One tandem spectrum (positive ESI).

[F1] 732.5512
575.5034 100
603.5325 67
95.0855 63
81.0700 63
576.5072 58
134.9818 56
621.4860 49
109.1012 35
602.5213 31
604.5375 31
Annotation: Tentative composition C36H78NO13+. This scan alone may not settle the call. Elutes at 6.0 min.

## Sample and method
Species: Zea mays
Mass spectrometer: Q-Exactive
Preparation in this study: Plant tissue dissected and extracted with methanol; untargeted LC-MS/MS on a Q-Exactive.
Treatment: untreated control
Material: corn plant tissue
Extract: methanol
Dataset: Corn-Bacillus Interaction V
MassIVE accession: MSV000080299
